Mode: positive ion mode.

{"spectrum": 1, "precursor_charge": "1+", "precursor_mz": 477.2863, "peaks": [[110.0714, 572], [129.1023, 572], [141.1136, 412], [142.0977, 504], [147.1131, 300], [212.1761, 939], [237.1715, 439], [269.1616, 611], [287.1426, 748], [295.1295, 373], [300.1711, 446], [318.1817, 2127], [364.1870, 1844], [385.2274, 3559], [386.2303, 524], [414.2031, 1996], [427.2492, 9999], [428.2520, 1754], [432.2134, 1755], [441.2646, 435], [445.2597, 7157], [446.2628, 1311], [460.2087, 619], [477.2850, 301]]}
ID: Mass differences fit CH4O to 445.2597. Fragments with one fitting formula: 142.0977 C6H12N3O+, 129.1023 C6H13N2O+, 110.0714 C5H8N3+. No formula scored well. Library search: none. Elutes at 2.4 min.

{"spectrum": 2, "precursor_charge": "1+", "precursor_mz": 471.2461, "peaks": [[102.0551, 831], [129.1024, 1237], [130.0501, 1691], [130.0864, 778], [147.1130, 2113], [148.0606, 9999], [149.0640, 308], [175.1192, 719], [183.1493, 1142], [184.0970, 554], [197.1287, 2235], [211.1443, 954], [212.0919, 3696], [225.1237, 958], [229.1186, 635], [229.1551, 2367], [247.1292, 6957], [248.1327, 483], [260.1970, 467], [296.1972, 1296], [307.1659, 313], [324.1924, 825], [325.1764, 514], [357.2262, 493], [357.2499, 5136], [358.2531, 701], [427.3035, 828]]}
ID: Likely formula C21H34N4O8 ([M+H]+, ion C21H35N4O8+). Elutes at 2.4 min.
Fragment ions: 357.2499: C17H33N4O4+; 325.1764: C16H25N2O5+; 324.1924: C16H26N3O4+; 296.1972: C15H26N3O3+; 260.1970: C12H26N3O3+; 247.1292: C10H19N2O5+; 229.1551: C11H21N2O3+; 229.1186: C10H17N2O4+; 225.1237: C11H17N2O3+; 212.0919: C10H14NO4+; 211.1443: C11H19N2O2+; 197.1287: C10H17N2O2+; 184.0970: C9H14NO3+; 183.1493: C10H19N2O+; 175.1192: C6H15N4O2+; 148.0606: C5H10NO4+; 147.1130: C6H15N2O2+; 130.0864: C6H12NO2+; 130.0501: C5H8NO3+; 129.1024: C6H13N2O+; 102.0551: C4H8NO2+

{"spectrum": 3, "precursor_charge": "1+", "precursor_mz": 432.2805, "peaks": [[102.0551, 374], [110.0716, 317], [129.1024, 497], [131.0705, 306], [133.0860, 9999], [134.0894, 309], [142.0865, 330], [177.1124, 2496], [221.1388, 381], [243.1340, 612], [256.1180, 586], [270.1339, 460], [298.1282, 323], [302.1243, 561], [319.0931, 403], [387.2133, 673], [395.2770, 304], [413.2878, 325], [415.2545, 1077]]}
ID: Likely Nonaethylene glycol, OCCOCCOCCOCCOCCOCCOCCOCCOCCO or a close isomer (C18H38O10, [M+NH4]+). Likely class: Organooxygen compounds. Elutes at 2.4 min.
Fragment ions: 415.2545: C18H39O10+; 177.1124: C8H17O4+; 133.0860: C6H13O3+
Possible structures for C18H38O10 [M+NH4]+ (probability): Nonaethylene glycol, OCCOCCOCCOCCOCCOCCOCCOCCOCCO, p=0.36; not listed, p=0.64

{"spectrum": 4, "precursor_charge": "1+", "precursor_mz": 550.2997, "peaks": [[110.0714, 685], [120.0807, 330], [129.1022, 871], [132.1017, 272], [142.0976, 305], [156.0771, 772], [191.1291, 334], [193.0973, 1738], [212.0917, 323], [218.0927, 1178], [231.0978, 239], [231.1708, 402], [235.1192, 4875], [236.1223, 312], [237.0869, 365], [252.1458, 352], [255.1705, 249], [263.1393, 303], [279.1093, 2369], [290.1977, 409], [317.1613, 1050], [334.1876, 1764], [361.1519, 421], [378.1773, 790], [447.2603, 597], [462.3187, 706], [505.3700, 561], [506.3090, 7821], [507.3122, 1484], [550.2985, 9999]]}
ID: Tentative composition C25H40N7O7+. Elutes at 2.4 min.
Fragment ions: 550.2985: precursor; 506.3090: C24H40N7O5+; 462.3187: C23H40N7O3+; 447.2603: C23H35N4O5+; 378.1773: C17H24N5O5+; 361.1519: C17H21N4O5+; 279.1093: C12H15N4O4+; 252.1458: C11H18N5O2+; 237.0869: C11H13N2O4+; 235.1192: C11H15N4O2+; 231.1708: C11H23N2O3+; 218.0927: C11H12N3O2+; 212.0917: C10H14NO4+; 193.0973: C10H13N2O2+; 191.1291: C10H15N4+; 156.0771: C6H10N3O2+; 129.1022: C6H13N2O+; 120.0807: C8H10N+; 110.0714: C5H8N3+

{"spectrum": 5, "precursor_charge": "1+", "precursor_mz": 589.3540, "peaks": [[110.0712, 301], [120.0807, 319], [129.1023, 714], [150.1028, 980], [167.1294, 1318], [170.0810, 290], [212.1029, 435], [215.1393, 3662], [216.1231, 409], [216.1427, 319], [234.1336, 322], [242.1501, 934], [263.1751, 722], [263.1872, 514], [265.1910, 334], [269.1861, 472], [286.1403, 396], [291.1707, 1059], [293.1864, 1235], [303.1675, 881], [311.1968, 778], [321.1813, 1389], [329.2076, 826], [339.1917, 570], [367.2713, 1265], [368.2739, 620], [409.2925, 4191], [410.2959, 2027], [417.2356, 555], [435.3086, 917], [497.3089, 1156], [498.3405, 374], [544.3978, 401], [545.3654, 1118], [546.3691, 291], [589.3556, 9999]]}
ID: Mass differences fit CO2 to 545.3654, C6H12O6 to 409.2925. Fragments with one fitting formula: 167.1294 C8H15N4+, 150.1028 C8H12N3+, 129.1023 C6H13N2O+, 120.0807 C8H10N+, 110.0712 C5H8N3+. No formula scored well. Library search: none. Elutes at 2.4 min.

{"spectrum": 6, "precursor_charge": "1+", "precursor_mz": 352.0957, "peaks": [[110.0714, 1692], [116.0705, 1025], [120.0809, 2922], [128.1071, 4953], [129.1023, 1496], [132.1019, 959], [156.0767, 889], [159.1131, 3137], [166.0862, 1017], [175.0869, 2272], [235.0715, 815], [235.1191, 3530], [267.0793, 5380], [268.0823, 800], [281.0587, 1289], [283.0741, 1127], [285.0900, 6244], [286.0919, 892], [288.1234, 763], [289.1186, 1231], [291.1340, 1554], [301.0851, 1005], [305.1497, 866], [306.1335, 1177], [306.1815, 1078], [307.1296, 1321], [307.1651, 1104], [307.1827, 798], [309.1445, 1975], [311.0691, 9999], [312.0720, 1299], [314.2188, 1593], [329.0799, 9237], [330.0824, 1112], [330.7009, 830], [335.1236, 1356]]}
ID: Fragments with one fitting formula: 156.0767 C6H10N3O2+, 129.1023 C6H13N2O+, 128.1071 C7H14NO+, 120.0809 C8H10N+, 116.0705 C5H10NO2+, 110.0714 C5H8N3+. Commonly read as 120.0809 (phenylalanine immonium), 110.0714 (histidine immonium), though other structures fit. No formula scored well. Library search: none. Elutes at 2.4 min.

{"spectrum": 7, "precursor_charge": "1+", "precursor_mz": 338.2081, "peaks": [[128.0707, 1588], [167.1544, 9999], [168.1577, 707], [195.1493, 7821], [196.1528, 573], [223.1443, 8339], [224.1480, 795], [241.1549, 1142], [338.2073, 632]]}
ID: Likely formula C17H27N3O4 ([M+H]+, ion C17H28N3O4+). Likely class: Carboxylic acids and derivatives. Elutes at 2.5 min.
Fragment ions: 338.2073: precursor; 241.1549: C12H21N2O3+; 223.1443: C12H19N2O2+; 195.1493: C11H19N2O+; 167.1544: C10H19N2+; 128.0707: C6H10NO2+

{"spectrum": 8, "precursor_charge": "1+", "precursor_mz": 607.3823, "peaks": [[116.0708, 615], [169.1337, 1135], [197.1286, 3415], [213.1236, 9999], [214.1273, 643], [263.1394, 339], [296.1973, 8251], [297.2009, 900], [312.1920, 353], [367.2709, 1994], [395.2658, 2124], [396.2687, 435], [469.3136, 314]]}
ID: Tentatively CC(C)C(NC(=O)C1CCCN1)C(=O)NC(C(=O)NC(C(=O)N1CCCC1C(=O)N1CCCC1C(=O)O)C(C)C)C(C)C or a related isomer (C30H50N6O7, [M+H]+). Elutes at 2.5 min.
Fragment ions: 395.2658: C20H35N4O4+; 296.1973: C15H26N3O3+; 213.1236: C10H17N2O3+; 197.1286: C10H17N2O2+; 169.1337: C9H17N2O+; 116.0708: C5H10NO2+
Possible structures for C30H50N6O7 [M+H]+ (probability): CC(C)C(NC(=O)C1CCCN1)C(=O)NC(C(=O)NC(C(=O)N1CCCC1C(=O)N1CCCC1C(=O)O)C(C)C)C(C)C, p=0.65; CC(C)C(N)C(=O)N1CCCC1C(=O)NC(C(=O)NC(C(=O)N1CCCC1C(=O)N1CCCC1C(=O)O)C(C)C)C(C)C (in silico), p=0.04; not listed, p=0.31

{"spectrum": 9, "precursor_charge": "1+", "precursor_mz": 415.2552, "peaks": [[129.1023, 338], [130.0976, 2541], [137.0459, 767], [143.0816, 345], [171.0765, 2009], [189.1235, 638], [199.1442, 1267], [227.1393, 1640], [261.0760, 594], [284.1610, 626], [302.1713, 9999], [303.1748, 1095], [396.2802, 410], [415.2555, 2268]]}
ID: Likely formula C19H34N4O6 ([M+H]+, ion C19H35N4O6+). Elutes at 2.6 min.
Fragment ions: 415.2555: precursor; 302.1713: C13H24N3O5+; 284.1610: C13H22N3O4+; 227.1393: C11H19N2O3+; 199.1442: C10H19N2O2+; 189.1235: C8H17N2O3+; 171.0765: C7H11N2O3+; 137.0459: C5H5N4O+; 130.0976: C5H12N3O+

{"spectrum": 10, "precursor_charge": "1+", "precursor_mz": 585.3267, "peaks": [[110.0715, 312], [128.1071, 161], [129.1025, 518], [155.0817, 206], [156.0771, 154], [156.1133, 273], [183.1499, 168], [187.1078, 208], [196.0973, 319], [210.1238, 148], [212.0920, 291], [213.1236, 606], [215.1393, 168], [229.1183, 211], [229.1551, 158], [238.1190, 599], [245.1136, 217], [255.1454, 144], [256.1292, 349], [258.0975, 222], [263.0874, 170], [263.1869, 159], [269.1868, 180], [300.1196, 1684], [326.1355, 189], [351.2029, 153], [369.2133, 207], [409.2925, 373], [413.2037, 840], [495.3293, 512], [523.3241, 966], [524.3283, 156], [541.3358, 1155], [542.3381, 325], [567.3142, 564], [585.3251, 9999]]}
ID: Mass differences fit CO2 to 541.3358. Fragments with one fitting formula: 156.1133 C7H14N3O+, 155.0817 C7H11N2O2+, 129.1025 C6H13N2O+, 128.1071 C7H14NO+. No formula scored well. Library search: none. Elutes at 2.6 min.

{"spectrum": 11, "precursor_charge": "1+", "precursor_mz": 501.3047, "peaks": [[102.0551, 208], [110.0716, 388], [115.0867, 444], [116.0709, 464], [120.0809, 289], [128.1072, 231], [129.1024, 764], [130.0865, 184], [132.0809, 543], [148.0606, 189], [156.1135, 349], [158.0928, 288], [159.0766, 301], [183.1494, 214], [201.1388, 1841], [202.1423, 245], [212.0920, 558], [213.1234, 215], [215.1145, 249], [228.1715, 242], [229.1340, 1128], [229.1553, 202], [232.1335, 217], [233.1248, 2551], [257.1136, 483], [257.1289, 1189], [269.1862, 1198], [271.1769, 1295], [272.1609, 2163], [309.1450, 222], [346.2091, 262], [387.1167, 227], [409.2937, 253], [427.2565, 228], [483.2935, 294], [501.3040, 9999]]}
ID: Likely formula C22H40N6O7 ([M+H]+, ion C22H41N6O7+). A better scan would help confirm this. Elutes at 2.7 min.
Fragment ions: 501.3040: precursor; 483.2935: C22H39N6O6+; 427.2565: C20H35N4O6+; 409.2937: C20H37N6O3+; 346.2091: C14H28N5O5+; 309.1450: C15H21N2O5+; 272.1609: C12H22N3O4+; 271.1769: C12H23N4O3+; 269.1862: C14H25N2O3+; 257.1289: C15H17N2O2+; 233.1248: C8H17N4O4+; 232.1335: C14H18NO2+; 229.1553: C11H21N2O3+; 229.1340: C14H17N2O+; 228.1715: C11H22N3O2+; 215.1145: C8H15N4O3+; 213.1234: C10H17N2O3+; 212.0920: C10H14NO4+; 201.1388: C13H17N2+; 183.1494: C10H19N2O+; 159.0766: C6H11N2O3+; 158.0928: C6H12N3O2+; 156.1135: C7H14N3O+; 148.0606: C5H10NO4+; 132.0809: C9H10N+; 130.0865: C6H12NO2+; 129.1024: C6H13N2O+; 128.1072: C7H14NO+; 120.0809: C8H10N+; 116.0709: C5H10NO2+; 115.0867: C5H11N2O+; 110.0716: C5H8N3+; 102.0551: C4H8NO2+

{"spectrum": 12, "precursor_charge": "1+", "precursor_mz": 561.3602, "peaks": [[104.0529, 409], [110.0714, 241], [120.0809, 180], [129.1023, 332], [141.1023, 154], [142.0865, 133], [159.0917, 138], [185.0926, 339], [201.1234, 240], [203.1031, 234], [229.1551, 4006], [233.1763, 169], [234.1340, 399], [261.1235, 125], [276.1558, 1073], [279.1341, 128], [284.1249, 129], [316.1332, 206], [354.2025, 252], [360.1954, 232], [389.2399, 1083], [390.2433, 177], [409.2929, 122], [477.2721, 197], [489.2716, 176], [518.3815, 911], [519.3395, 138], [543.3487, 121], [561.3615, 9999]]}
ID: Likely formula C25H48N6O8 ([M+H]+, ion C25H49N6O8+). A better scan would help confirm this. Elutes at 2.7 min.
Fragment ions: 561.3615: precursor; 389.2399: C17H33N4O6+; 354.2025: C17H28N3O5+; 276.1558: C11H22N3O5+; 234.1340: C10H20NO5+; 233.1763: C13H21N4+; 229.1551: C11H21N2O3+; 203.1031: C8H15N2O4+; 201.1234: C9H17N2O3+; 185.0926: C8H13N2O3+; 129.1023: C6H13N2O+; 120.0809: C8H10N+; 110.0714: C5H8N3+

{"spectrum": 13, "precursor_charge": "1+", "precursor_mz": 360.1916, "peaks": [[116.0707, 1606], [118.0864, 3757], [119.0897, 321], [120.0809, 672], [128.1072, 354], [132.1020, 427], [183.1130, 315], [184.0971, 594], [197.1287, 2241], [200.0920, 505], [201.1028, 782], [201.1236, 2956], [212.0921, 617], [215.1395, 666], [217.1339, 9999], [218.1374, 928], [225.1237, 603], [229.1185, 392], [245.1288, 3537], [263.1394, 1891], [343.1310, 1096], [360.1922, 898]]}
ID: Tentatively Pro-Phe-Pro, O=C(NC(Cc1ccccc1)C(=O)N1CCCC1C(=O)O)C1CCCN1 or a related isomer (C19H25N3O4, [M+H]+). Likely class: Polypeptides. Elutes at 2.7 min.
Fragment ions: 360.1922: precursor; 263.1394: C14H19N2O3+; 245.1288: C14H17N2O2+; 225.1237: C11H17N2O3+; 217.1339: C13H17N2O+; 215.1395: C10H19N2O3+; 212.0921: C10H14NO4+; 201.1236: C9H17N2O3+; 201.1028: C12H13N2O+; 200.0920: C9H14NO4+; 197.1287: C10H17N2O2+; 184.0971: C9H14NO3+; 132.1020: C6H14NO2+; 120.0809: C8H10N+; 118.0864: C5H12NO2+; 116.0707: C5H10NO2+
Possible structures for C19H25N3O4 [M+H]+ (probability): Pro-Phe-Pro, O=C(NC(Cc1ccccc1)C(=O)N1CCCC1C(=O)O)C1CCCN1, p=0.28; Phe-Pro-Pro, NC(Cc1ccccc1)C(=O)N1CCCC1C(=O)N1CCCC1C(=O)O, p=0.22; not listed, p=0.50

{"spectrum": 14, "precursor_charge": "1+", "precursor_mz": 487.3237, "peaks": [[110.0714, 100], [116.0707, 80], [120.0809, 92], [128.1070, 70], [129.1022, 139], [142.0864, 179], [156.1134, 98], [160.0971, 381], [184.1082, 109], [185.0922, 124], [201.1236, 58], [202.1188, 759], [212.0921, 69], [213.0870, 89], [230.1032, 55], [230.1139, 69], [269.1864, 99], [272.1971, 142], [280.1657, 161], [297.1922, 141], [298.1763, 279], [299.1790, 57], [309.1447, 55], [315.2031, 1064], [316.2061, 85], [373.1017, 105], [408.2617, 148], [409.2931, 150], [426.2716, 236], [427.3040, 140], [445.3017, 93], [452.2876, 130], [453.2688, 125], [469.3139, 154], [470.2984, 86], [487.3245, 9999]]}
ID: Likely formula C22H42N6O6 ([M+H]+, ion C22H43N6O6+). Elutes at 2.7 min.
Fragment ions: 487.3245: precursor; 470.2984: C22H40N5O6+; 469.3139: C22H41N6O5+; 452.2876: C22H38N5O5+; 445.3017: C21H41N4O6+; 427.3040: C20H39N6O4+; 426.2716: C20H36N5O5+; 409.2931: C20H37N6O3+; 408.2617: C20H34N5O4+; 315.2031: C14H27N4O4+; 298.1763: C14H24N3O4+; 297.1922: C14H25N4O3+; 280.1657: C14H22N3O3+; 272.1971: C13H26N3O3+; 269.1864: C14H25N2O3+; 230.1139: C9H16N3O4+; 213.0870: C9H13N2O4+; 212.0921: C10H14NO4+; 202.1188: C8H16N3O3+; 201.1236: C9H17N2O3+; 185.0922: C8H13N2O3+; 184.1082: C8H14N3O2+; 160.0971: C7H14NO3+; 156.1134: C7H14N3O+; 142.0864: C7H12NO2+; 129.1022: C6H13N2O+; 128.1070: C7H14NO+; 120.0809: C8H10N+; 116.0707: C5H10NO2+; 110.0714: C5H8N3+

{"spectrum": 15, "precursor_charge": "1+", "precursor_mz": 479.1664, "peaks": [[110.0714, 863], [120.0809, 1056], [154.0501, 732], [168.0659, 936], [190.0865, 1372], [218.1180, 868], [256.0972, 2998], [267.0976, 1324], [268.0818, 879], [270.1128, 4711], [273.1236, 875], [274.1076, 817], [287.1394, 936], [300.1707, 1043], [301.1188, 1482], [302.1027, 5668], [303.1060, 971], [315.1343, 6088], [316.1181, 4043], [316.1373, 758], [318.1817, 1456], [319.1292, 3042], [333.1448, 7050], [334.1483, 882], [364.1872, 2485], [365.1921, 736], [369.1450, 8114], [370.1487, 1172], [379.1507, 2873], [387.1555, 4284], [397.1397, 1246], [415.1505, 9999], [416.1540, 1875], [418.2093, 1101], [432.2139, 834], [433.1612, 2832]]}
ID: Likely formula C22H26N2O10 ([M+H]+, ion C22H27N2O10+). Elutes at 2.8 min.
Fragment ions: 433.1612: C21H25N2O8+; 415.1505: C21H23N2O7+; 397.1397: C21H21N2O6+; 387.1555: C20H23N2O6+; 379.1507: C18H23N2O7+; 369.1450: C20H21N2O5+; 333.1448: C17H21N2O5+; 319.1292: C16H19N2O5+; 318.1817: C19H26O4+•; 316.1181: C17H18NO5+; 315.1343: C17H19N2O4+; 302.1027: C16H16NO5+; 301.1188: C16H17N2O4+; 287.1394: C16H19N2O3+; 274.1076: C15H16NO4+; 273.1236: C15H17N2O3+; 270.1128: C16H16NO3+; 268.0818: C12H14NO6+; 267.0976: C12H15N2O5+; 256.0972: C15H14NO3+; 218.1180: C13H16NO2+; 190.0865: C11H12NO2+; 168.0659: C8H10NO3+; 154.0501: C7H8NO3+; 120.0809: C8H10N+

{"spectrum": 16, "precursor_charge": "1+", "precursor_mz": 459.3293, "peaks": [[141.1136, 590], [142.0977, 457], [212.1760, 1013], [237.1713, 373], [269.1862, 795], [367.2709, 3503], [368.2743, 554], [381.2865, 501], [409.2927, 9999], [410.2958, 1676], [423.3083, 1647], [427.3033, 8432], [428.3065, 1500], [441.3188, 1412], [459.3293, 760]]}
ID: Mass differences fit H2O to 441.3188, CH4O to 427.3033, 2 H2O to 423.3083. Fragments with one fitting formula: 141.1136 C6H13N4+. Candidate ion formulas, none certain: C21H43N6O5+ (score 0.21, explains 83%). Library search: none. Elutes at 2.8 min.

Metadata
Organism or sample type: Streptomyces sp. BK038
MS platform: Q Exactive
Run details: method: C18 reverse phase, positive mode, Q Exactive; material: culture supernatant; strain: Streptomyces sp. BK038; medium: R2A; extract: methanol-water (1:1)
Data set: Populus trees 153 microbial isolates
